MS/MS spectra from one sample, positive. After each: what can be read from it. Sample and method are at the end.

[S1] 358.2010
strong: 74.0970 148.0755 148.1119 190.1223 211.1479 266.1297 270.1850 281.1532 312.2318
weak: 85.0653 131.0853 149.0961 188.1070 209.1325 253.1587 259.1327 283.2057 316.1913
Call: Ion formula probably C21H28NO4+. (p = 0.83). Eluted at 220 s.
Peak assignments: m/z 74.0970 C4H12N+; m/z 85.0653 C5H9O+; m/z 148.0755 C9H10NO+; m/z 148.1119 C10H14N+; m/z 188.1070 C12H14NO+; m/z 190.1223 C12H16NO+; m/z 209.1325 C16H17+; m/z 211.1479 C16H19+; m/z 253.1587 C18H21O+; m/z 259.1327 C16H19O3+; m/z 266.1297 C18H18O2+•; m/z 270.1850 C18H24NO+; m/z 281.1532 C19H21O2+; m/z 283.2057 C20H27O+; m/z 316.1913 C19H26NO3+

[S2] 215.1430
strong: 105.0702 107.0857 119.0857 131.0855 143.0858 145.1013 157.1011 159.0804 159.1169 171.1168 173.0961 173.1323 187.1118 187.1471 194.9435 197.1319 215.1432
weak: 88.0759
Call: Precursor loses H2O to 197.1319, C2H4 to 187.1118, C3H6 to 173.0961, C4H8 to 159.0804. Low-mass fragments fit 173.0961 C12H13O+, 171.1168 C13H15+, 159.0804 C11H11O+, 157.1011 C12H13+, 143.0858 C11H11+, 119.0857 C9H11+, 107.0857 C8H11+, 105.0702 C8H9+. Eluted at 220 s.

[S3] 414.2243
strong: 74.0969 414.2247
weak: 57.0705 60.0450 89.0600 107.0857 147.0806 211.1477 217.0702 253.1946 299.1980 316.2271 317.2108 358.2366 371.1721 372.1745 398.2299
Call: Ion formula probably C22H33NNaO5+. Another ion of the same compound would help confirm this. (p = 0.76). Eluted at 223 s.
Peak assignments: m/z 57.0705 C4H9+; m/z 60.0450 C2H6NO+; m/z 74.0969 C4H12N+; m/z 107.0857 C8H11+; m/z 147.0806 C10H11O+; m/z 211.1477 C16H19+; m/z 253.1946 C19H25+; m/z 299.1980 C18H28NaO2+; m/z 316.2271 C20H30NO2+; m/z 317.2108 C20H29O3+; m/z 358.2366 C20H33NNaO3+; m/z 414.2247 C22H33NNaO5+ precursor

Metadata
Source given for the study: environmental samples
Instrument: Q Exactive HF
Preparation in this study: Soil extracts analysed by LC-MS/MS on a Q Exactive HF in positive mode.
Material: forest soil
Setting: forest
Method: positive mode LC-MS/MS, Q Exactive HF
Data set: Tuebingen Forest Soil Meta-Metabolome
